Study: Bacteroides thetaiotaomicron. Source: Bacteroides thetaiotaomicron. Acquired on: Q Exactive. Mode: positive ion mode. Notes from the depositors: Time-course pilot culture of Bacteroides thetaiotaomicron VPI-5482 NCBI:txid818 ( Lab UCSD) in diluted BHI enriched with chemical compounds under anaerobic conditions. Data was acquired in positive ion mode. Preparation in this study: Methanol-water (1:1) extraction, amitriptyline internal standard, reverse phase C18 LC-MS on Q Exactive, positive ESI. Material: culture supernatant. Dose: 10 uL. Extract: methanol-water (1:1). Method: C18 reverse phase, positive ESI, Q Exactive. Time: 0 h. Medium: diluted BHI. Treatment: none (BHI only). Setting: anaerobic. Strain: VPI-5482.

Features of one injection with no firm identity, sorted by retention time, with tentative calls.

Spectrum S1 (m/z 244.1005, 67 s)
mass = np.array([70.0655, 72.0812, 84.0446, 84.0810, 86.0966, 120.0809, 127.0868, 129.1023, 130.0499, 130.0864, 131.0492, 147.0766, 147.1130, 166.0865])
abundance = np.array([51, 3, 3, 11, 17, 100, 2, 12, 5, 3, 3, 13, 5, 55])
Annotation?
Candidate ion formulas, none certain: C11H18NO3S+ (score 0.72, explains 73%). The first would be C11H17NO3S as [M+H]+. Under C11H18NO3S+: fragment formulas: 166.0865 C9H12NO2+, 130.0499 C5H8NO3+, 120.0809 C8H10N+, 86.0966 C5H12N+, 84.0810 C5H10N+, 70.0655 C4H8N+.

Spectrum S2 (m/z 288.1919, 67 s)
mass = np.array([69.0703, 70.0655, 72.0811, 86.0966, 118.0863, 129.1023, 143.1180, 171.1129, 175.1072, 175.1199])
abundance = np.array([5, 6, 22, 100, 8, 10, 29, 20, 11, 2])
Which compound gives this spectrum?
Tentatively Ile-Gly-Val, CCC(C)C(N)C(=O)NCC(=O)NC(C(=O)O)C(C)C or a related isomer (C13H25N3O4, [M+H]+). Estimated probability 0.57.
Ranked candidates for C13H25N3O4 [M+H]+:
- Ile-Gly-Val, CCC(C)C(N)C(=O)NCC(=O)NC(C(=O)O)C(C)C: 57%
- Leu-Gly-Val, CC(C)CC(N)C(=O)NCC(=O)NC(C(=O)O)C(C)C: 6%
- other: 37%
Peaks:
- m/z 175.1072 C7H15N2O3+
- m/z 171.1129 C8H15N2O2+
- m/z 143.1180 C7H15N2O+
- m/z 129.1023 C6H13N2O+
- m/z 118.0863 C5H12NO2+
- m/z 86.0966 C5H12N+
- m/z 72.0811 C4H10N+
- m/z 70.0655 C4H8N+
- m/z 69.0703 C5H9+

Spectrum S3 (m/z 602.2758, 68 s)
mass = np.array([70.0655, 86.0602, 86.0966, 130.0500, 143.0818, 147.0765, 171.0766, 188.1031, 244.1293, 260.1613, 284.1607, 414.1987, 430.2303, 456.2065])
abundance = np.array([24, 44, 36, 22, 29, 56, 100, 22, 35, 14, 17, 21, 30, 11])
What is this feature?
Low-mass fragments fit 171.0766 C7H11N2O3+, 147.0765 C5H11N2O3+, 143.0818 C6H11N2O2+, 130.0500 C5H8NO3+, 86.0966 C5H12N+, 86.0602 C4H8NO+, 70.0655 C4H8N+.

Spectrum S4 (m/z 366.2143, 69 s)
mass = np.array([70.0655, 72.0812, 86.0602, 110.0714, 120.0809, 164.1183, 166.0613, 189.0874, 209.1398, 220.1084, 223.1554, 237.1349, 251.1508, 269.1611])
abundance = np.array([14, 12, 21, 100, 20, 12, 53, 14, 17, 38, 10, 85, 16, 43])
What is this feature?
C17H28N5O4+; most likely C17H27N5O4 as [M+H]+. No structure assigned. Estimated probability 0.73.
Ranked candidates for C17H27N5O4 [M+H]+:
- CC(C)CC(NC(=O)C(Cc1cnc[nH]1)NC(=O)C1CCCN1)C(=O)O: 9%
- CCC(C)C(N)C(=O)NC(Cc1cnc[nH]1)C(=O)N1CCCC1C(=O)O: 6%
- COC(=O)C1CCCN1C(=O)C(NC(=O)C(N)Cc1cnc[nH]1)C(C)C (in silico): 4%
- other: 81%
Peaks:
- m/z 269.1611 C12H21N4O3+
- m/z 251.1508 C12H19N4O2+
- m/z 237.1349 C11H17N4O2+
- m/z 223.1554 C11H19N4O+
- m/z 220.1084 C11H14N3O2+
- m/z 209.1398 C10H17N4O+
- m/z 189.0874 C7H13N2O4+
- m/z 166.0613 C7H8N3O2+
- m/z 164.1183 C9H14N3+
- m/z 120.0809 C8H10N+
- m/z 110.0714 C5H8N3+
- m/z 86.0602 C4H8NO+
- m/z 72.0812 C4H10N+
- m/z 70.0655 C4H8N+

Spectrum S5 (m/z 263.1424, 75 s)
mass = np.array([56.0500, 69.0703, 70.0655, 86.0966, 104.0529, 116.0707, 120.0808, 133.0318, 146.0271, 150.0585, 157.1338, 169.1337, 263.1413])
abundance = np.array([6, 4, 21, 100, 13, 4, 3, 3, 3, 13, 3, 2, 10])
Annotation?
C11H23N2O3S+; most likely C11H22N2O3S as [M+H]+. No structure assigned. Class: Carboxylic acids and derivatives. Estimated probability 0.95.
Ranked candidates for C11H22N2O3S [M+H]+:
- Leu-met, CSCCC(NC(=O)C(N)CC(C)C)C(=O)O: 17%
- H-Ile-Met-OH, CCC(C)C(N)C(=O)NC(CCSC)C(=O)O: 7%
- other: 76%
Peaks:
- m/z 263.1413 C11H23N2O3S+ (precursor)
- m/z 150.0585 C5H12NO2S+
- m/z 104.0529 C4H10NS+
- m/z 86.0966 C5H12N+
- m/z 70.0655 C4H8N+
- m/z 56.0500 C3H6N+

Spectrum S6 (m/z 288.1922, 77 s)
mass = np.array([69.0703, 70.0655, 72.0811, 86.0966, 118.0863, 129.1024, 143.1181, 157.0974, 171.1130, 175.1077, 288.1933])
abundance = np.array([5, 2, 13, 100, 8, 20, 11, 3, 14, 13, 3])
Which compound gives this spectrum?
Tentatively Ile-Gly-Val, CCC(C)C(N)C(=O)NCC(=O)NC(C(=O)O)C(C)C or a related isomer (C13H25N3O4, [M+H]+). Estimated probability 0.57.
Ranked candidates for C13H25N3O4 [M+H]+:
- Ile-Gly-Val, CCC(C)C(N)C(=O)NCC(=O)NC(C(=O)O)C(C)C: 57%
- Leu-Gly-Val, CC(C)CC(N)C(=O)NCC(=O)NC(C(=O)O)C(C)C: 6%
- other: 37%
Peaks:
- m/z 288.1933 C13H26N3O4+ (precursor)
- m/z 175.1077 C7H15N2O3+
- m/z 171.1130 C8H15N2O2+
- m/z 143.1181 C7H15N2O+
- m/z 129.1024 C6H13N2O+
- m/z 118.0863 C5H12NO2+
- m/z 86.0966 C5H12N+
- m/z 72.0811 C4H10N+
- m/z 69.0703 C5H9+

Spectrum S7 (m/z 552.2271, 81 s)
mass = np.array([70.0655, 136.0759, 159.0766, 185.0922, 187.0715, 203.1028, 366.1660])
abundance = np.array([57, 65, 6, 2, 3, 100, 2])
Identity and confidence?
Low-mass fragments fit 159.0766 C6H11N2O3+, 136.0759 C8H10NO+, 70.0655 C4H8N+.

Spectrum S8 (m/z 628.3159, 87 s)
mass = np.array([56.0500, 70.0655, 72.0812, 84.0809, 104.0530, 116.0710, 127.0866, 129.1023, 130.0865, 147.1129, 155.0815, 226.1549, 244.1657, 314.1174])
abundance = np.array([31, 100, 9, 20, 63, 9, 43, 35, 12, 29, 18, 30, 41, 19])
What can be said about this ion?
C27H46N7O8S+; most likely C27H45N7O8S as [M+H]+. No structure assigned. Class: Polypeptides. Estimated probability 0.90.
Ranked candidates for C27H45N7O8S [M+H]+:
- CSCCC(NC(=O)C(C)NC(=O)C1CCC(=O)N1)C(=O)NC(C)C(=O)N1CCCC1C(=O)NC(CCCCN)C(=O)O (in silico): 14%
- other: 86%
Peaks:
- m/z 244.1657 C11H22N3O3+
- m/z 226.1549 C11H20N3O2+
- m/z 155.0815 C7H11N2O2+
- m/z 147.1129 C6H15N2O2+
- m/z 130.0865 C6H12NO2+
- m/z 129.1023 C6H13N2O+
- m/z 127.0866 C6H11N2O+
- m/z 116.0710 C5H10NO2+
- m/z 104.0530 C4H10NS+
- m/z 84.0809 C5H10N+
- m/z 72.0812 C4H10N+
- m/z 70.0655 C4H8N+
- m/z 56.0500 C3H6N+

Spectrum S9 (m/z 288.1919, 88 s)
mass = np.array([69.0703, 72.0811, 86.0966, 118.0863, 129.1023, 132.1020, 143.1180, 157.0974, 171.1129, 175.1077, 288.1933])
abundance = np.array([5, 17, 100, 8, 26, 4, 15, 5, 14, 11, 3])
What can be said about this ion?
Tentatively Ile-Gly-Val, CCC(C)C(N)C(=O)NCC(=O)NC(C(=O)O)C(C)C or a related isomer (C13H25N3O4, [M+H]+). Estimated probability 0.57.
Ranked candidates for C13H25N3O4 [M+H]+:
- Ile-Gly-Val, CCC(C)C(N)C(=O)NCC(=O)NC(C(=O)O)C(C)C: 57%
- Leu-Gly-Val, CC(C)CC(N)C(=O)NCC(=O)NC(C(=O)O)C(C)C: 6%
- other: 37%
Peaks:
- m/z 288.1933 C13H26N3O4+ (precursor)
- m/z 175.1077 C7H15N2O3+
- m/z 171.1129 C8H15N2O2+
- m/z 157.0974 C7H13N2O2+
- m/z 143.1180 C7H15N2O+
- m/z 129.1023 C6H13N2O+
- m/z 118.0863 C5H12NO2+
- m/z 86.0966 C5H12N+
- m/z 72.0811 C4H10N+
- m/z 69.0703 C5H9+

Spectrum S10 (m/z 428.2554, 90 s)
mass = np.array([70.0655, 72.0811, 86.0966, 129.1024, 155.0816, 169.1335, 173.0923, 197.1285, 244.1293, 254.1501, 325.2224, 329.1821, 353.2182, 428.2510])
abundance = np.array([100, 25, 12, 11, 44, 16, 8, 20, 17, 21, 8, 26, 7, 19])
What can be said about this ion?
Candidate ion formulas, none certain: C24H34N3O4+ (score 0.53, explains 86%). The first would be C24H33N3O4 as [M+H]+. Under C24H34N3O4+: fragment formulas: 254.1501 C12H20N3O3+, 244.1293 C10H18N3O4+, 197.1285 C10H17N2O2+, 173.0923 C7H13N2O3+, 169.1335 C9H17N2O+, 155.0816 C7H11N2O2+, 129.1024 C6H13N2O+, 86.0966 C5H12N+, 72.0811 C4H10N+, 70.0655 C4H8N+.

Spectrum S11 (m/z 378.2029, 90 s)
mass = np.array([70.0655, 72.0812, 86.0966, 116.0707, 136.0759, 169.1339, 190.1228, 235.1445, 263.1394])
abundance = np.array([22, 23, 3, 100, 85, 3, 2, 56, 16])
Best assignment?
Tentatively Tyr-Val-Pro, CC(C)C(NC(=O)C(N)Cc1ccc(O)cc1)C(=O)N1CCCC1C(=O)O or a related isomer (C19H27N3O5, [M+H]+). Estimated probability 0.52.
Ranked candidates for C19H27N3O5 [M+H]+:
- Val-Tyr-Pro, CC(C)C(N)C(=O)NC(Cc1ccc(O)cc1)C(=O)N1CCCC1C(=O)O: 27%
- Tyr-Val-Pro, CC(C)C(NC(=O)C(N)Cc1ccc(O)cc1)C(=O)N1CCCC1C(=O)O: 20%
- other: 53%
Peaks:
- m/z 263.1394 C14H19N2O3+
- m/z 235.1445 C13H19N2O2+
- m/z 136.0759 C8H10NO+
- m/z 116.0707 C5H10NO2+
- m/z 72.0812 C4H10N+
- m/z 70.0655 C4H8N+

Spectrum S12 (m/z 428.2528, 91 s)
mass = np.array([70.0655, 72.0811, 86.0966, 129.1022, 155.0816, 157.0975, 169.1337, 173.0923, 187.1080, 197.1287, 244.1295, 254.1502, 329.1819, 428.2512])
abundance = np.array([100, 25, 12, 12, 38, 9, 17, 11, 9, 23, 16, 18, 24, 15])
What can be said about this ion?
C19H34N5O6+; most likely C19H33N5O6 as [M+H]+. No structure assigned. This scan alone may not settle the call. Estimated probability 0.74.
Ranked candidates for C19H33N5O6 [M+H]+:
- CC(C)C(N)C(=O)N1CCCC1C(=O)NCC(=O)NC(C(=O)NCC(=O)O)C(C)C: 43%
- other: 57%
Peaks:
- m/z 428.2512 C19H34N5O6+ (precursor)
- m/z 329.1819 C14H25N4O5+
- m/z 254.1502 C12H20N3O3+
- m/z 244.1295 C10H18N3O4+
- m/z 197.1287 C10H17N2O2+
- m/z 187.1080 C8H15N2O3+
- m/z 173.0923 C7H13N2O3+
- m/z 169.1337 C9H17N2O+
- m/z 157.0975 C7H13N2O2+
- m/z 155.0816 C7H11N2O2+
- m/z 129.1022 C6H13N2O+
- m/z 86.0966 C5H12N+
- m/z 72.0811 C4H10N+
- m/z 70.0655 C4H8N+

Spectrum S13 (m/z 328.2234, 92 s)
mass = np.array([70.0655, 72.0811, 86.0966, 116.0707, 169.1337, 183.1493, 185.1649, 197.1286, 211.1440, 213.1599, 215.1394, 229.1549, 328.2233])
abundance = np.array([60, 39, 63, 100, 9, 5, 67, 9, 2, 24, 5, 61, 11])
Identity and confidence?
Tentatively Leu-Val-Pro, CC(C)CC(N)C(=O)NC(C(=O)N1CCCC1C(=O)O)C(C)C or a related isomer (C16H29N3O4, [M+H]+). Estimated probability 0.52.
Ranked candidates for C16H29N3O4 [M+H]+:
- Ile-Val-Pro, CCC(C)C(N)C(=O)NC(C(=O)N1CCCC1C(=O)O)C(C)C: 14%
- Leu-Val-Pro, CC(C)CC(N)C(=O)NC(C(=O)N1CCCC1C(=O)O)C(C)C: 6%
- Val-Ile-Pro, CCC(C)C(NC(=O)C(N)C(C)C)C(=O)N1CCCC1C(=O)O: 6%
- other: 74%
Peaks:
- m/z 328.2233 C16H30N3O4+ (precursor)
- m/z 229.1549 C11H21N2O3+
- m/z 215.1394 C10H19N2O3+
- m/z 213.1599 C11H21N2O2+
- m/z 197.1286 C10H17N2O2+
- m/z 185.1649 C10H21N2O+
- m/z 183.1493 C10H19N2O+
- m/z 169.1337 C9H17N2O+
- m/z 116.0707 C5H10NO2+
- m/z 86.0966 C5H12N+
- m/z 72.0811 C4H10N+
- m/z 70.0655 C4H8N+

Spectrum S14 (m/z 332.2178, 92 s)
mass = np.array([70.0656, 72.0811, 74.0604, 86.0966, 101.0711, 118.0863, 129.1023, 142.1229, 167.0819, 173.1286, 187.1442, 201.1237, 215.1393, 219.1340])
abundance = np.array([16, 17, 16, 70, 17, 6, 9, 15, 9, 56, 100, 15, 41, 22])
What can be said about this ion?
Tentatively Ile-Thr-Val, CCC(C)C(N)C(=O)NC(C(=O)NC(C(=O)O)C(C)C)C(C)O or a related isomer (C15H29N3O5, [M+H]+). Class: Polypeptides. Estimated probability 0.52.
Ranked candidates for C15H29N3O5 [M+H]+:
- Ile-Thr-Val, CCC(C)C(N)C(=O)NC(C(=O)NC(C(=O)O)C(C)C)C(C)O: 41%
- Leu-Thr-Val, CC(C)CC(N)C(=O)NC(C(=O)NC(C(=O)O)C(C)C)C(C)O: 7%
- other: 52%
Peaks:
- m/z 219.1340 C9H19N2O4+
- m/z 215.1393 C10H19N2O3+
- m/z 201.1237 C9H17N2O3+
- m/z 187.1442 C9H19N2O2+
- m/z 173.1286 C8H17N2O2+
- m/z 167.0819 C8H11N2O2+
- m/z 142.1229 C8H16NO+
- m/z 129.1023 C6H13N2O+
- m/z 118.0863 C5H12NO2+
- m/z 101.0711 C4H9N2O+
- m/z 86.0966 C5H12N+
- m/z 74.0604 C3H8NO+
- m/z 72.0811 C4H10N+
- m/z 70.0656 C4H8N+

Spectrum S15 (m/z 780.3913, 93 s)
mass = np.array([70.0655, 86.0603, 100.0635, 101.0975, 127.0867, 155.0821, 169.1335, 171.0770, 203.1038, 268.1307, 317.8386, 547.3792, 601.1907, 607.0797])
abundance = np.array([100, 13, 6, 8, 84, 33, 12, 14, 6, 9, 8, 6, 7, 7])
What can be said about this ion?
Ion formula probably C34H54N9O12+. Estimated probability 0.89.
Peaks:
- m/z 268.1307 C13H14N7+
- m/z 171.0770 C7H11N2O3+
- m/z 169.1335 C9H17N2O+
- m/z 155.0821 C7H11N2O2+
- m/z 127.0867 C6H11N2O+
- m/z 86.0603 C4H8NO+
- m/z 70.0655 C4H8N+

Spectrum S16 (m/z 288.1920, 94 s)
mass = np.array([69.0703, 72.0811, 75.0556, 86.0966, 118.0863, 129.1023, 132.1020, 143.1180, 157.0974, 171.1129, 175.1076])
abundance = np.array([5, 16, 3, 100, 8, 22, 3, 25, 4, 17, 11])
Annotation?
Tentatively Ile-Gly-Val, CCC(C)C(N)C(=O)NCC(=O)NC(C(=O)O)C(C)C or a related isomer (C13H25N3O4, [M+H]+). Estimated probability 0.57.
Ranked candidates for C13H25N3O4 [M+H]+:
- Ile-Gly-Val, CCC(C)C(N)C(=O)NCC(=O)NC(C(=O)O)C(C)C: 57%
- Leu-Gly-Val, CC(C)CC(N)C(=O)NCC(=O)NC(C(=O)O)C(C)C: 6%
- other: 37%
Peaks:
- m/z 175.1076 C7H15N2O3+
- m/z 171.1129 C8H15N2O2+
- m/z 157.0974 C7H13N2O2+
- m/z 143.1180 C7H15N2O+
- m/z 129.1023 C6H13N2O+
- m/z 118.0863 C5H12NO2+
- m/z 86.0966 C5H12N+
- m/z 72.0811 C4H10N+
- m/z 69.0703 C5H9+

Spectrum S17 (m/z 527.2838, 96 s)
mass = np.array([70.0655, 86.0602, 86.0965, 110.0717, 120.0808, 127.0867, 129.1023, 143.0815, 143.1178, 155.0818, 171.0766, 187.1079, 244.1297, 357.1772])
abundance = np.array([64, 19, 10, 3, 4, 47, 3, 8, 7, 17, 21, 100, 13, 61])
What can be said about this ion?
C23H39N6O8+; most likely C23H38N6O8 as [M+H]+. No structure assigned. Estimated probability 0.87.
Peaks:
- m/z 357.1772 C15H25N4O6+
- m/z 244.1297 C10H18N3O4+
- m/z 187.1079 C8H15N2O3+
- m/z 171.0766 C7H11N2O3+
- m/z 155.0818 C7H11N2O2+
- m/z 143.1178 C7H15N2O+
- m/z 143.0815 C6H11N2O2+
- m/z 127.0867 C6H11N2O+
- m/z 86.0965 C5H12N+
- m/z 86.0602 C4H8NO+
- m/z 70.0655 C4H8N+

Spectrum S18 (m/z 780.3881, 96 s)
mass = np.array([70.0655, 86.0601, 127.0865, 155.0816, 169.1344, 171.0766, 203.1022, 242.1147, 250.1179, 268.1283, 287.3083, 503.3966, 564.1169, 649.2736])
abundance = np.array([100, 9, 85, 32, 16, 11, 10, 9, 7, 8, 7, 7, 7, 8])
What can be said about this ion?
Ion formula probably C34H54N9O12+. Estimated probability 0.89.
Peaks:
- m/z 503.3966 C29H51N4O3+
- m/z 203.1022 C8H15N2O4+
- m/z 171.0766 C7H11N2O3+
- m/z 169.1344 C9H17N2O+
- m/z 155.0816 C7H11N2O2+
- m/z 127.0865 C6H11N2O+
- m/z 86.0601 C4H8NO+
- m/z 70.0655 C4H8N+

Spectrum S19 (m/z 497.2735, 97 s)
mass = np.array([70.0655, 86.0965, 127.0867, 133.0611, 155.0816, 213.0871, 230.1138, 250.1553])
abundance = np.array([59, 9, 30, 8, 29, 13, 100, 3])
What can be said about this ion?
Tentatively CCC(C)C(NC(=O)C1CCCN1C(=O)CN)C(=O)N1CCCC1C(=O)NC(CC(N)=O)C(=O)O or a related isomer (C22H36N6O7, [M+H]+). Class: Polypeptides. Estimated probability 0.52.
Ranked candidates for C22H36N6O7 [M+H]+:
- CCC(C)C(NC(=O)C1CCCN1C(=O)CN)C(=O)N1CCCC1C(=O)NC(CC(N)=O)C(=O)O: 20%
- CC(C)CC(NC(=O)C1CCCN1C(=O)CN)C(=O)N1CCCC1C(=O)NC(CC(N)=O)C(=O)O (in silico): 6%
- other: 74%
Peaks:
- m/z 230.1138 C9H16N3O4+
- m/z 213.0871 C9H13N2O4+
- m/z 155.0816 C7H11N2O2+
- m/z 133.0611 C4H9N2O3+
- m/z 127.0867 C6H11N2O+
- m/z 86.0965 C5H12N+
- m/z 70.0655 C4H8N+

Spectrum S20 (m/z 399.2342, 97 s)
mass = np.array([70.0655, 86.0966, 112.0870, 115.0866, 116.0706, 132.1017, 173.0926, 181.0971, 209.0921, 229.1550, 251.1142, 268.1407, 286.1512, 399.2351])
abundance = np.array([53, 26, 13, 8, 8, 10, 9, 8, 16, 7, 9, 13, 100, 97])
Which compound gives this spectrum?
Likely magnesium adduct ion: MgC18H35N2O6+. Estimated probability 0.51.

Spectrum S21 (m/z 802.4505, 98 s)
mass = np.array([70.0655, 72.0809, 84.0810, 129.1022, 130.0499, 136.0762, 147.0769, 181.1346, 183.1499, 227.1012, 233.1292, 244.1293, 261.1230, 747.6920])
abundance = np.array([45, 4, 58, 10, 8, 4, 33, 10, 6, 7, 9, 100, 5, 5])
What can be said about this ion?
Likely CC(NC(=O)C(N)CCCCN)C(=O)NC(C(=O)N1CCCC1C(=O)NC(Cc1ccc(O)cc1)C(=O)N1CCCC1C(=O)NC(CCC(N)=O)C(=O)O)C(C)C or a close isomer (C38H59N9O10, [M+H]+). Class: Carboxylic acids and derivatives. Estimated probability 0.71.
Ranked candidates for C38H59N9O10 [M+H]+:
- CC(NC(=O)C(N)CCCCN)C(=O)NC(C(=O)N1CCCC1C(=O)NC(Cc1ccc(O)cc1)C(=O)N1CCCC1C(=O)NC(CCC(N)=O)C(=O)O)C(C)C: 71%
- other: 29%
Peaks:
- m/z 261.1230 C14H17N2O3+
- m/z 244.1293 C10H18N3O4+
- m/z 233.1292 C13H17N2O2+
- m/z 183.1499 C10H19N2O+
- m/z 181.1346 C10H17N2O+
- m/z 147.0769 C5H11N2O3+
- m/z 136.0762 C8H10NO+
- m/z 130.0499 C5H8NO3+
- m/z 129.1022 C6H13N2O+
- m/z 84.0810 C5H10N+
- m/z 72.0809 C4H10N+
- m/z 70.0655 C4H8N+

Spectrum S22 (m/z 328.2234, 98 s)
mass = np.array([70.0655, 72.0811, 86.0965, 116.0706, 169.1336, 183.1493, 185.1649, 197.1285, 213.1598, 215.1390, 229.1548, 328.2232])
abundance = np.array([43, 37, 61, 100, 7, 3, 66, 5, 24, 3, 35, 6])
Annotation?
Tentatively Leu-Val-Pro, CC(C)CC(N)C(=O)NC(C(=O)N1CCCC1C(=O)O)C(C)C or a related isomer (C16H29N3O4, [M+H]+). Estimated probability 0.52.
Ranked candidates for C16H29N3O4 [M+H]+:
- Ile-Val-Pro, CCC(C)C(N)C(=O)NC(C(=O)N1CCCC1C(=O)O)C(C)C: 10%
- Val-Ile-Pro, CCC(C)C(NC(=O)C(N)C(C)C)C(=O)N1CCCC1C(=O)O: 8%
- Leu-Val-Pro, CC(C)CC(N)C(=O)NC(C(=O)N1CCCC1C(=O)O)C(C)C: 6%
- Val-Leu-Pro, CC(C)CC(NC(=O)C(N)C(C)C)C(=O)N1CCCC1C(=O)O: 4%
- other: 72%
Peaks:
- m/z 328.2232 C16H30N3O4+ (precursor)
- m/z 229.1548 C11H21N2O3+
- m/z 213.1598 C11H21N2O2+
- m/z 197.1285 C10H17N2O2+
- m/z 185.1649 C10H21N2O+
- m/z 169.1336 C9H17N2O+
- m/z 116.0706 C5H10NO2+
- m/z 86.0965 C5H12N+
- m/z 72.0811 C4H10N+
- m/z 70.0655 C4H8N+

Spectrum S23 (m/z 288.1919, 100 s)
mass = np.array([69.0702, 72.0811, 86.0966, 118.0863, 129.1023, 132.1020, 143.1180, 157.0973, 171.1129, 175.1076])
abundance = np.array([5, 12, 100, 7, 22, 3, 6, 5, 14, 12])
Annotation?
Tentatively Ile-Gly-Val, CCC(C)C(N)C(=O)NCC(=O)NC(C(=O)O)C(C)C or a related isomer (C13H25N3O4, [M+H]+). Estimated probability 0.57.
Ranked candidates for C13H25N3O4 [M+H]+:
- Ile-Gly-Val, CCC(C)C(N)C(=O)NCC(=O)NC(C(=O)O)C(C)C: 57%
- Leu-Gly-Val, CC(C)CC(N)C(=O)NCC(=O)NC(C(=O)O)C(C)C: 6%
- other: 37%
Peaks:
- m/z 175.1076 C7H15N2O3+
- m/z 171.1129 C8H15N2O2+
- m/z 157.0973 C7H13N2O2+
- m/z 143.1180 C7H15N2O+
- m/z 129.1023 C6H13N2O+
- m/z 118.0863 C5H12NO2+
- m/z 86.0966 C5H12N+
- m/z 72.0811 C4H10N+
- m/z 69.0702 C5H9+

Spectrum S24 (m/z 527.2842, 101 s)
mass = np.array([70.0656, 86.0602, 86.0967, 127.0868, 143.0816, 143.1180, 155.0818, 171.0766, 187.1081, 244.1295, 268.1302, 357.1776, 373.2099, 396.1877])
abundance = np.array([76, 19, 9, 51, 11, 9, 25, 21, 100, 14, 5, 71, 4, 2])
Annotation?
C23H39N6O8+; most likely C23H38N6O8 as [M+H]+. No structure assigned. Estimated probability 0.87.
Peaks:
- m/z 357.1776 C15H25N4O6+
- m/z 268.1302 C12H18N3O4+
- m/z 244.1295 C10H18N3O4+
- m/z 187.1081 C8H15N2O3+
- m/z 171.0766 C7H11N2O3+
- m/z 155.0818 C7H11N2O2+
- m/z 143.1180 C7H15N2O+
- m/z 143.0816 C6H11N2O2+
- m/z 127.0868 C6H11N2O+
- m/z 86.0967 C5H12N+
- m/z 86.0602 C4H8NO+
- m/z 70.0656 C4H8N+

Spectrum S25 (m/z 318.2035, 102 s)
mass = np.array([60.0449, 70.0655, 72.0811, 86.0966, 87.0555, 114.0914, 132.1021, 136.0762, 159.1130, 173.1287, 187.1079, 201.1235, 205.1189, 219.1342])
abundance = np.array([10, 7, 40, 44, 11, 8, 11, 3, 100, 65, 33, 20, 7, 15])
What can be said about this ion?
Tentatively Ser-Val-Leu, CC(C)CC(NC(=O)C(NC(=O)C(N)CO)C(C)C)C(=O)O or a related isomer (C14H27N3O5, [M+H]+). Estimated probability 0.52.
Ranked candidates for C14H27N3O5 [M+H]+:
- Ser-Val-Ile, CCC(C)C(NC(=O)C(NC(=O)C(N)CO)C(C)C)C(=O)O: 20%
- Ser-Val-Leu, CC(C)CC(NC(=O)C(NC(=O)C(N)CO)C(C)C)C(=O)O: 15%
- Ser-Leu-Val, CC(C)CC(NC(=O)C(N)CO)C(=O)NC(C(=O)O)C(C)C: 7%
- other: 58%
Peaks:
- m/z 219.1342 C9H19N2O4+
- m/z 205.1189 C8H17N2O4+
- m/z 201.1235 C9H17N2O3+
- m/z 187.1079 C8H15N2O3+
- m/z 173.1287 C8H17N2O2+
- m/z 159.1130 C7H15N2O2+
- m/z 132.1021 C6H14NO2+
- m/z 114.0914 C6H12NO+
- m/z 87.0555 C3H7N2O+
- m/z 86.0966 C5H12N+
- m/z 72.0811 C4H10N+
- m/z 70.0655 C4H8N+
- m/z 60.0449 C2H6NO+

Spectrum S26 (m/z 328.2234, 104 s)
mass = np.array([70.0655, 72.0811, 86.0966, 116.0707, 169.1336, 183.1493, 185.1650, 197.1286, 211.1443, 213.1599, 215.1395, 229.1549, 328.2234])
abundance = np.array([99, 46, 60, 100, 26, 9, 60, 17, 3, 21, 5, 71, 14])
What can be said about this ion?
Tentatively Leu-Val-Pro, CC(C)CC(N)C(=O)NC(C(=O)N1CCCC1C(=O)O)C(C)C or a related isomer (C16H29N3O4, [M+H]+). Estimated probability 0.52.
Ranked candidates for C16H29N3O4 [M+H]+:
- Ile-Val-Pro, CCC(C)C(N)C(=O)NC(C(=O)N1CCCC1C(=O)O)C(C)C: 14%
- Leu-Val-Pro, CC(C)CC(N)C(=O)NC(C(=O)N1CCCC1C(=O)O)C(C)C: 6%
- Val-Ile-Pro, CCC(C)C(NC(=O)C(N)C(C)C)C(=O)N1CCCC1C(=O)O: 6%
- other: 74%
Peaks:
- m/z 328.2234 C16H30N3O4+ (precursor)
- m/z 229.1549 C11H21N2O3+
- m/z 215.1395 C10H19N2O3+
- m/z 213.1599 C11H21N2O2+
- m/z 197.1286 C10H17N2O2+
- m/z 185.1650 C10H21N2O+
- m/z 183.1493 C10H19N2O+
- m/z 169.1336 C9H17N2O+
- m/z 116.0707 C5H10NO2+
- m/z 86.0966 C5H12N+
- m/z 72.0811 C4H10N+
- m/z 70.0655 C4H8N+

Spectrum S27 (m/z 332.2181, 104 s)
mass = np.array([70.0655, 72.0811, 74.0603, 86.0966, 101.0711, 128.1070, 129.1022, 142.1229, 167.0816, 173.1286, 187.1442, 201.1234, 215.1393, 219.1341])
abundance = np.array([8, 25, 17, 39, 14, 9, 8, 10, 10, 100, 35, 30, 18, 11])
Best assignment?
C15H30N3O5+; most likely C15H29N3O5 as [M+H]+. No structure assigned. Estimated probability 1.00.
Ranked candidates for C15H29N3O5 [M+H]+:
- Thr-Val-Leu, CC(C)CC(NC(=O)C(NC(=O)C(N)C(C)O)C(C)C)C(=O)O: 20%
- Thr-Val-Ile, CCC(C)C(NC(=O)C(NC(=O)C(N)C(C)O)C(C)C)C(=O)O: 14%
- other: 66%
Peaks:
- m/z 219.1341 C9H19N2O4+
- m/z 215.1393 C10H19N2O3+
- m/z 201.1234 C9H17N2O3+
- m/z 187.1442 C9H19N2O2+
- m/z 173.1286 C8H17N2O2+
- m/z 167.0816 C8H11N2O2+
- m/z 142.1229 C8H16NO+
- m/z 129.1022 C6H13N2O+
- m/z 128.1070 C7H14NO+
- m/z 101.0711 C4H9N2O+
- m/z 86.0966 C5H12N+
- m/z 74.0603 C3H8NO+
- m/z 72.0811 C4H10N+
- m/z 70.0655 C4H8N+

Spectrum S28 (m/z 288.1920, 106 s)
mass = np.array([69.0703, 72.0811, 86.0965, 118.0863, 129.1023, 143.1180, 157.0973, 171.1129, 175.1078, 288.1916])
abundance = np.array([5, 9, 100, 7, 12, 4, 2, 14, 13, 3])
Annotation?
Tentatively Ile-Gly-Val, CCC(C)C(N)C(=O)NCC(=O)NC(C(=O)O)C(C)C or a related isomer (C13H25N3O4, [M+H]+). Estimated probability 0.57.
Ranked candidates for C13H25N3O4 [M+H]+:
- Ile-Gly-Val, CCC(C)C(N)C(=O)NCC(=O)NC(C(=O)O)C(C)C: 57%
- Leu-Gly-Val, CC(C)CC(N)C(=O)NCC(=O)NC(C(=O)O)C(C)C: 6%
- other: 37%
Peaks:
- m/z 288.1916 C13H26N3O4+ (precursor)
- m/z 175.1078 C7H15N2O3+
- m/z 171.1129 C8H15N2O2+
- m/z 143.1180 C7H15N2O+
- m/z 129.1023 C6H13N2O+
- m/z 118.0863 C5H12NO2+
- m/z 86.0965 C5H12N+
- m/z 72.0811 C4H10N+
- m/z 69.0703 C5H9+

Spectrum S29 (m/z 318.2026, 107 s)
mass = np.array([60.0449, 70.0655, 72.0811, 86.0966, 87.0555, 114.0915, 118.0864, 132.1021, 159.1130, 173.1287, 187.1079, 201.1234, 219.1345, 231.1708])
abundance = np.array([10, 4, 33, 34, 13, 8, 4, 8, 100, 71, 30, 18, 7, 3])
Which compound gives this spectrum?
Tentatively Ser-Val-Leu, CC(C)CC(NC(=O)C(NC(=O)C(N)CO)C(C)C)C(=O)O or a related isomer (C14H27N3O5, [M+H]+). Class: Carboxylic acids and derivatives. Estimated probability 0.52.
Ranked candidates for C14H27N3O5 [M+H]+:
- Ser-Val-Ile, CCC(C)C(NC(=O)C(NC(=O)C(N)CO)C(C)C)C(=O)O: 20%
- Ser-Val-Leu, CC(C)CC(NC(=O)C(NC(=O)C(N)CO)C(C)C)C(=O)O: 15%
- Ser-Leu-Val, CC(C)CC(NC(=O)C(N)CO)C(=O)NC(C(=O)O)C(C)C: 7%
- other: 58%
Peaks:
- m/z 219.1345 C9H19N2O4+
- m/z 201.1234 C9H17N2O3+
- m/z 187.1079 C8H15N2O3+
- m/z 173.1287 C8H17N2O2+
- m/z 159.1130 C7H15N2O2+
- m/z 132.1021 C6H14NO2+
- m/z 114.0915 C6H12NO+
- m/z 87.0555 C3H7N2O+
- m/z 86.0966 C5H12N+
- m/z 72.0811 C4H10N+
- m/z 70.0655 C4H8N+
- m/z 60.0449 C2H6NO+
